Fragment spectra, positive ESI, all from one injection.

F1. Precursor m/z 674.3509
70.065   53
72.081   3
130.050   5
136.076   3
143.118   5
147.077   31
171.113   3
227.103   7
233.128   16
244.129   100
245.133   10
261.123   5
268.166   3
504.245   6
[M+H]+ of C32H47N7O9; a weak lead is CC(N)C(=O)NC(C(=O)N1CCCC1C(=O)NC(Cc1ccc(O)cc1)C(=O)N1CCCC1C(=O)NC(CCC(N)=O)C(=O)O)C(C)C or something close to it. Class: Carboxylic acids and derivatives. Confidence 0.56. Eluted at 3.3 min.
Candidates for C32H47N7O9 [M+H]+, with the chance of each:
CC(N)C(=O)NC(C(=O)N1CCCC1C(=O)NC(Cc1ccc(O)cc1)C(=O)N1CCCC1C(=O)NC(CCC(N)=O)C(=O)O)C(C)C, p=56%
other, p=44%
Peak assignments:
70.065: C4H8N+
130.050: C5H8NO3+
143.118: C7H15N2O+
147.077: C5H11N2O3+
227.103: C10H15N2O4+
233.128: C13H17N2O2+
244.129: C10H18N3O4+
261.123: C14H17N2O3+
504.245: C24H34N5O7+

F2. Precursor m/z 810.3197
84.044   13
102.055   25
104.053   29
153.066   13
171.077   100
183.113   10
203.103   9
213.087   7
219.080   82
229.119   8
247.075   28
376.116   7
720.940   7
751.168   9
Best ion formula, uncertain: C31H52N7O16S+. Confidence 0.58. Eluted at 3.2 min.
Peak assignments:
84.044: C4H6NO+
102.055: C4H8NO2+
104.053: C4H10NS+
153.066: C7H9N2O2+
171.077: C7H11N2O3+
183.113: C9H15N2O2+
213.087: C9H13N2O4+
219.080: C8H15N2O3S+
229.119: C10H17N2O4+

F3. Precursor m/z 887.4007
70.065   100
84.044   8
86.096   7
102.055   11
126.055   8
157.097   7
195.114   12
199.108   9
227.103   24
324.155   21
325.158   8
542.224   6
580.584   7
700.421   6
Small ions: 126.055 C6H8NO2+, 102.055 C4H8NO2+, 86.096 C5H12N+, 84.044 C4H6NO+, 70.065 C4H8N+. Commonly read as 70.065 (proline immonium), though other structures fit. No formula scored well. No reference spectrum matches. Eluted at 3.2 min.

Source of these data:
Source: Staphylococcus aureus
Acquired on: Q Exactive
Preparation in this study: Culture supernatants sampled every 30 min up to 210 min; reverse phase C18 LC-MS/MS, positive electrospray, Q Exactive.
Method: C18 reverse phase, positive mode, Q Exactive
Time: 030 min
Medium: cation-adjusted Mueller-Hinton broth
Material: culture supernatant
Study: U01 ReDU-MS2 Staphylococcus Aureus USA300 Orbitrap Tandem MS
